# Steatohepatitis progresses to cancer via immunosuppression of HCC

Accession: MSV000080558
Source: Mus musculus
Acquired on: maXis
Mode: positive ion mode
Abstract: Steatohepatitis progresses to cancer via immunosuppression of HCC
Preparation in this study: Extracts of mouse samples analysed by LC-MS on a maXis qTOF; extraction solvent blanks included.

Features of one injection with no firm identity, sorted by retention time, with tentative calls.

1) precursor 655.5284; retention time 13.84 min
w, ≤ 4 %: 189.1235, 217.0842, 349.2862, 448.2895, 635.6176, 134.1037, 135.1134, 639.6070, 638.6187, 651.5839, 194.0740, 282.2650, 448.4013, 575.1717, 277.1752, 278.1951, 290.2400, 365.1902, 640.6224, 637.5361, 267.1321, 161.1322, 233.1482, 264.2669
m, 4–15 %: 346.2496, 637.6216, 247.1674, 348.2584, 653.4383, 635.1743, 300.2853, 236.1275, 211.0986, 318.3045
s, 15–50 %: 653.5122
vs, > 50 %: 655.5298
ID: Tentative composition C42H71O5+.

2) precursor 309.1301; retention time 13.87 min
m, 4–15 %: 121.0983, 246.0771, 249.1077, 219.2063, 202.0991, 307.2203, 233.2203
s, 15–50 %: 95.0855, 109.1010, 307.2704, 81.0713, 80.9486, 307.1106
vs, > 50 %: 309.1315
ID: Tentative composition C14H22NaO6+.

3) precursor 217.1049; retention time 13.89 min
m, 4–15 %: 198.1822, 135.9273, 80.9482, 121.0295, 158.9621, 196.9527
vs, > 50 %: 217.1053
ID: Reads as inorganic or metal-containing ion. This scan alone may not settle the call.

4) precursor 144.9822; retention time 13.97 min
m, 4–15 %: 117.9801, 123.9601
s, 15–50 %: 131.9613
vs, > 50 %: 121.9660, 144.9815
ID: Reads as inorganic or metal-containing ion.

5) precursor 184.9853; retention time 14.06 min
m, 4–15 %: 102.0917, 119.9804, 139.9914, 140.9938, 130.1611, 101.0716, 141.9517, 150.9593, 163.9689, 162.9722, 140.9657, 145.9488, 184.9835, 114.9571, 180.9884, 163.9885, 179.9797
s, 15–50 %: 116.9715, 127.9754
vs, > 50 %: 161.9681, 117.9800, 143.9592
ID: Reads as inorganic or metal-containing ion.

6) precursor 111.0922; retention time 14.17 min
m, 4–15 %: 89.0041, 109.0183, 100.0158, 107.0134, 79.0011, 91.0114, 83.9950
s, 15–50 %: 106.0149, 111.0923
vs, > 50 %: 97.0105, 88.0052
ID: Tentative composition C6H11N2+. This scan alone may not settle the call. Much of the strong signal is not assigned to this ion.

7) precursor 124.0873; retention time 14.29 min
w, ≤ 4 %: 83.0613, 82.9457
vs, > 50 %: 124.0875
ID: Ion formula C6H10N3+; adduct and structure open. This scan alone may not settle the call.

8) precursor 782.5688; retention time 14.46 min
w, ≤ 4 %: 779.4305, 351.2405, 437.2295 [C20H38O8P+], 780.5861, 97.1001 [C7H13+], 126.0068, 159.1375 [C9H19O2+], 578.5307 [C40H68NO+], 736.2468, 775.9259, 97.0692, 644.5427, 164.9941 [C4H6O5P+], 723.8360
m, 4–15 %: 764.8608, 779.5417, 86.0980, 724.5009 [C41H73O8P+•], 600.5060 [C39H68O4+•], 725.5134, 764.5417, 780.5212, 617.5121 [C39H69O5+ (loss of C5H12NO3P)], 778.8618, 124.1269, 578.7878, 643.5280 [C41H71O5+ (loss of C3H10NO3P)], 763.5407, 778.5490, 188.0114 [C6H7NO4P+]
s, 15–50 %: 184.0744 [C12H10NO+], 146.9822, 599.4991 [C39H67O4+ (loss of C5H14NO4P)], 577.5198, 723.4942 [C41H72O8P+ (loss of C3H9N)]
vs, > 50 %: 782.5704 [C44H81NO8P+ (precursor)]
ID: Probably PC 36:4, C44H80NO8P, as [M+H]+.
